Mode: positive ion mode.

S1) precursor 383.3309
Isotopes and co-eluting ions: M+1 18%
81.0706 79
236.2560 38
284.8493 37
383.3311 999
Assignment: Ion formula probably C27H43O+. This scan alone may not settle the call. Confidence 0.80. It comes off at 13.0 min. Collision energy 25.
Ranked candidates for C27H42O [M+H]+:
19% 26,27-dehydrozymosterol, CC(CCC=C1CC1)C1CCC2C3=C(CCC21C)C1(C)CCC(O)CC1CC3
7% CC(C)=CCCC(C)C1C=CC2C3=C(CCC21C)C1(C)CCC(O)CC1CC3
5% CC(C)CCCC(C)C1CCC2C3C=CC4CC(=O)C=CC4(C)C3CCC12C
69% other
Peak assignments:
m/z 383.3311 C27H43O+ precursor
m/z 81.0706 C6H9+

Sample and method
Organism or sample type: Homo sapiens
Mass spectrometer: Thermo Q Exactive Orbitrap
Run details: a blank or control run
Sample metadata: medium: DMEM with 10% fetal bovine serum; extract: methanol-chloroform lipid extraction; material: renal cancer cells; method: positive ion mode; genotype: control shRNA (shNC); strain: RCC4
Data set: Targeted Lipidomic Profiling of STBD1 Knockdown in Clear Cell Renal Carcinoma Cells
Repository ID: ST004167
